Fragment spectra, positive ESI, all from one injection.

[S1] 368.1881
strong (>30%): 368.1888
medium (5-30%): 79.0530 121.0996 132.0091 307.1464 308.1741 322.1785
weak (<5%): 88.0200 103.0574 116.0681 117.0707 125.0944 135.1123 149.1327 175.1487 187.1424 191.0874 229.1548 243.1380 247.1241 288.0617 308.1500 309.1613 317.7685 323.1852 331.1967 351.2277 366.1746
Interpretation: Ion formula C19H30NO4S+; adduct and structure open. A better scan would help confirm this. RT = 272 s

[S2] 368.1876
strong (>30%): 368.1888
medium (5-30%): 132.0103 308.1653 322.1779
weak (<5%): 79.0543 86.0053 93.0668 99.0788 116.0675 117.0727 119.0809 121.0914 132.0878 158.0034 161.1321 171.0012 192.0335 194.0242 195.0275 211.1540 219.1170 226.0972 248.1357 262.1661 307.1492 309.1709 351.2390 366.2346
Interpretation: Likely formula C19H29NO4S ([M+H]+, ion C19H30NO4S+). A better scan would help confirm this. Confidence 0.84. RT = 274 s.
Annotated peaks: 79.0543 C6H7+; 86.0053 C3H4NS+; 99.0788 C6H11O+; 117.0727 C6H13S+; 132.0103 C4H6NO2S+; 161.1321 C12H17+; 194.0242 C9H8NO2S+; 308.1653 C17H26NO2S+ loss of C2H4O2; 322.1779 C18H28NO2S+ loss of CH2O2; 368.1888 precursor

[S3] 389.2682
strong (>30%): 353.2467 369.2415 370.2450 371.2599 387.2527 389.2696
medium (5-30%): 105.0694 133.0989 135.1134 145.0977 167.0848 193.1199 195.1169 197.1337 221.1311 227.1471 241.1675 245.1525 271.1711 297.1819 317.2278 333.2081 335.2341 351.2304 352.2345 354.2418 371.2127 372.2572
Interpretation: Losses from the precursor: 2 H2O to 353.2467, 3 H2O to 335.2341. By mass alone: 105.0694 C8H9+. RT = 270 s

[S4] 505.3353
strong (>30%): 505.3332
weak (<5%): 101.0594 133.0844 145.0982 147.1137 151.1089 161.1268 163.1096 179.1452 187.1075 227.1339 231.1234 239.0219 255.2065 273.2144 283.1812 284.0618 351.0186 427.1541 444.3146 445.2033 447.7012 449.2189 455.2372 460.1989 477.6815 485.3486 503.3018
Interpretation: Ion formula probably C24H50NaO9+. This ion alone may not settle the call. RT = 271 s

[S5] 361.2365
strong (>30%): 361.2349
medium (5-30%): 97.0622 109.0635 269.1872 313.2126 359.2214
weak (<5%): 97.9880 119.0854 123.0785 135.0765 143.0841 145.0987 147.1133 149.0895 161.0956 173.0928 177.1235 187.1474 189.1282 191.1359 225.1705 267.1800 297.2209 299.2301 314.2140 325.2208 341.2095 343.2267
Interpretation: Likely formula C22H32O4 ([M+H]+, ion C22H33O4+). RT = 267 s

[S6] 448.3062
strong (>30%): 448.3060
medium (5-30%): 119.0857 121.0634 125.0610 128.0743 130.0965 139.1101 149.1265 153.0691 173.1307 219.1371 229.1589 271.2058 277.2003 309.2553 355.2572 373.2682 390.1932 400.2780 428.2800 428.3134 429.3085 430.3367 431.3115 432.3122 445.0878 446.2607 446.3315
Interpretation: Ion formula C26H42NO5+; adduct and structure open. A better scan would help confirm this. RT = 267 s

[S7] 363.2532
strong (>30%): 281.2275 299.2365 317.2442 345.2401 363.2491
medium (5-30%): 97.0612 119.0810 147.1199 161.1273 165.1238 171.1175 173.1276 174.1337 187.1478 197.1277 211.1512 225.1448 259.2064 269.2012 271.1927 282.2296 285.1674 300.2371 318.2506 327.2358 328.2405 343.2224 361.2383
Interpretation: Ion formula probably C22H35O4+. Confidence 0.81. RT = 273 s.
Annotated peaks: 187.1478 C14H19+; 225.1448 C13H21O3+; 299.2365 C21H31O+ loss of CH2O2 + H2O; 317.2442 C21H33O2+ loss of CH2O2; 345.2401 C22H33O3+ loss of H2O; 363.2491 precursor

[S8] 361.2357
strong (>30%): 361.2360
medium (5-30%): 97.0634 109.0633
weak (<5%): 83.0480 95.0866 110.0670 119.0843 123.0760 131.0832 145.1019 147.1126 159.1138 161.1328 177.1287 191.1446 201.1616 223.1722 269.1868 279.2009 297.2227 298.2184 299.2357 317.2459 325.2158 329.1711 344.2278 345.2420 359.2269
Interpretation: Likely formula C22H32O4 ([M+H]+, ion C22H33O4+). Likely class: Steroids and steroid derivatives. Confidence 0.82. RT = 268 s.
Annotated peaks: 83.0480 C5H7O+; 97.0634 C6H9O+; 109.0633 C7H9O+; 119.0843 C9H11+; 131.0832 C10H11+; 201.1616 C15H21+; 269.1868 C19H25O+ loss of C3H8O3; 299.2357 C21H31O+ loss of CH2O3; 317.2459 C21H33O2+ loss of CO2; 325.2158 C22H29O2+ loss of 2 H2O; 361.2360 precursor
Chance of each structure for C22H32O4 [M+H]+: 5% CC12CCC(=O)C=C1CCC1C2CCC2(C)C1CCC2(CCO)C(=O)O; 4% COC1(C(=O)CO)CCC2C3CCC4=CC(=O)CCC4(C)C3CCC21C; 4% CCOC(=O)C1(O)CCC2C3CCC4=CC(=O)CCC4(C)C3CCC21C; 3% CC12CCC(=O)C=C1CCC1C2CCC2(CCCC(=O)O)C(O)CCC12; 3% CC12CCC(=O)C=C1CCC1C2CCC2(C)C1CCC2(O)CCC(=O)O; 81% other

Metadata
Organism: Homo sapiens
MS platform: maXis impact HD
Extract: 90% ethanol-water
Material: stool (fecal swab)
Method: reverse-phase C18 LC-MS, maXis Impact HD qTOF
Study: American Gut Phase 1 - Metabolomics
Keywords: human, stool, fecal, metabolome
MassIVE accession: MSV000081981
